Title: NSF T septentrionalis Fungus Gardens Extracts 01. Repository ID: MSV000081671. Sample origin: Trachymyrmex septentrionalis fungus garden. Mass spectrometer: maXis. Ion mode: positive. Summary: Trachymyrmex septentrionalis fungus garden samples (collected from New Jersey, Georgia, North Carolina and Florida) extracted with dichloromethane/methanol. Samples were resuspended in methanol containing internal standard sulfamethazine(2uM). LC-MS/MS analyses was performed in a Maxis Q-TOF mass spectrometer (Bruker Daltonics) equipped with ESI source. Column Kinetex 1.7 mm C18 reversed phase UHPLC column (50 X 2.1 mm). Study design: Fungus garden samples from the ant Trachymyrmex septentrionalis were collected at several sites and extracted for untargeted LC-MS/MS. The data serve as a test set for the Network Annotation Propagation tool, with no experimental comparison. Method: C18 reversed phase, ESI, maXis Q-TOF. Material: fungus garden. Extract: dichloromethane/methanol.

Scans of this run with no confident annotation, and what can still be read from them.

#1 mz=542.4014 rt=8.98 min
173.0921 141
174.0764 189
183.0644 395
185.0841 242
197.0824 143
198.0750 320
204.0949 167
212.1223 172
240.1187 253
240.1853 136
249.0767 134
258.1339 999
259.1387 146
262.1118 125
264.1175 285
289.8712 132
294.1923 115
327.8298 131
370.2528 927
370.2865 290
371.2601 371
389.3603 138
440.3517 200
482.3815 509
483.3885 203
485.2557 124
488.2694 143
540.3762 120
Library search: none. Formula: undetermined. Losses from the precursor: C2H4O2 to 482.3815.

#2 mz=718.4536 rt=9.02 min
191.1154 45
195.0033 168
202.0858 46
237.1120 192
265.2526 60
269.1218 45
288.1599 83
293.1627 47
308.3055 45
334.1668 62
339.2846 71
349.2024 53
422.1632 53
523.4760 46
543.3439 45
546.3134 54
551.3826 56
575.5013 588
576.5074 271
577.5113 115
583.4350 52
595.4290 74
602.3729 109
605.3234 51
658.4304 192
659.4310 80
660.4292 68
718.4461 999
Best ion formula, uncertain: C38H65NNaO10+. Another ion of the same compound would help confirm this.

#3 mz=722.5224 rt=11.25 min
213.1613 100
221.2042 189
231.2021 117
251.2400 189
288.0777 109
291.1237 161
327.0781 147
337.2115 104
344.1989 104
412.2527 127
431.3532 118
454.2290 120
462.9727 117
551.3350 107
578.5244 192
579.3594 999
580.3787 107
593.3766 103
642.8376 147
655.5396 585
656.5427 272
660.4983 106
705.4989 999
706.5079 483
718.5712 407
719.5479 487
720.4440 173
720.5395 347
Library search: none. Ranked ion formulas (unconfirmed): C38H78NO7P2+ (score 0.28, explains 53%).
